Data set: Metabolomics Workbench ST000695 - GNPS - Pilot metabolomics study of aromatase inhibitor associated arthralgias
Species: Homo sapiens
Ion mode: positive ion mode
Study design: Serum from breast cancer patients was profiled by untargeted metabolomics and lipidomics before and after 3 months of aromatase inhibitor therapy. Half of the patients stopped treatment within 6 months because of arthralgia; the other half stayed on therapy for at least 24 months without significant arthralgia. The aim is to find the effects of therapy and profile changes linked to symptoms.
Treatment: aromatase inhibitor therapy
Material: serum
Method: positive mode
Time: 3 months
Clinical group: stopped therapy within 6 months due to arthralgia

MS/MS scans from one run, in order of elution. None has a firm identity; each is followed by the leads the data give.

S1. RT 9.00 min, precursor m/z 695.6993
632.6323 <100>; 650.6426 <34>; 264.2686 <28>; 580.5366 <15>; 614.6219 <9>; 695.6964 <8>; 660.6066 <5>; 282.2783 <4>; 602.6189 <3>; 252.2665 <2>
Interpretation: Ion formula probably C44H91N2O3+.
Annotated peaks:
695.6964 precursor
650.6426 C42H84NO3+ loss of C2H7N
632.6323 C42H82NO2+ loss of C2H9NO
614.6219 C42H80NO+ loss of C2H11NO2
264.2686 C18H34N+

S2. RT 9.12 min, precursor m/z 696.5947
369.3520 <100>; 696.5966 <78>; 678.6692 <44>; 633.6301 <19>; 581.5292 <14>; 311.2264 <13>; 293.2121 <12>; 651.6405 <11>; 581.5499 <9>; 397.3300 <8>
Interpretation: Ion C45H78NO4+, likely [M+NH4]+ of C45H74O4; structure open. This scan alone may not settle the call.
Annotated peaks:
696.5966 precursor
581.5499 C37H73O4+
581.5292 C40H69O2+
397.3300 C24H45O4+
369.3520 C27H45+
311.2264 C21H29NO+•
293.2121 C18H29O3+

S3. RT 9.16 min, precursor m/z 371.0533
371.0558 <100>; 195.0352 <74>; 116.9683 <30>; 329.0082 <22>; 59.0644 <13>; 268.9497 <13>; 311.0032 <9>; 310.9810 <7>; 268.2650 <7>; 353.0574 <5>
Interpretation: Likely metal adduct ion. This scan alone may not settle the call.

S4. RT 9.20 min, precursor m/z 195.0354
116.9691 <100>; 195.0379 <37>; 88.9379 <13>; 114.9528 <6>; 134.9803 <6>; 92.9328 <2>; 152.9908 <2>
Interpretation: Likely inorganic or metal-containing ion.

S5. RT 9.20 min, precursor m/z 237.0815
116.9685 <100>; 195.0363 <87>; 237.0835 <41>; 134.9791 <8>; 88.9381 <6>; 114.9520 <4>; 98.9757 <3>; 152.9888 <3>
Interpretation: Likely calcium adduct ion: CaC8H21O3S+.

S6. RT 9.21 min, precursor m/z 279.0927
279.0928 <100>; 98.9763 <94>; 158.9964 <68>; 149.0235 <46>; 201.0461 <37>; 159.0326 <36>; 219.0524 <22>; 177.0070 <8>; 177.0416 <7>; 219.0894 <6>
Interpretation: Ion formula C18H16OP+; adduct and structure open. Much of the strong signal is not assigned to this ion.

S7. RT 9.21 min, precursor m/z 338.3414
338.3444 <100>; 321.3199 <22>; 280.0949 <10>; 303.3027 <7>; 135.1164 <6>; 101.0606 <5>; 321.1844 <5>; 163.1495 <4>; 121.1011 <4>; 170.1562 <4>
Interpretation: Ion formula C22H44NO+; adduct and structure open.

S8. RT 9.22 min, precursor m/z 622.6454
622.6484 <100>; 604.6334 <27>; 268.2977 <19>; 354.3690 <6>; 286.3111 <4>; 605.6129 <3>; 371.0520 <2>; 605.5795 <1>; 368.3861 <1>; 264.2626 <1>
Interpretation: Ion formula C41H84NO2+; adduct and structure open. This scan alone may not settle the call.
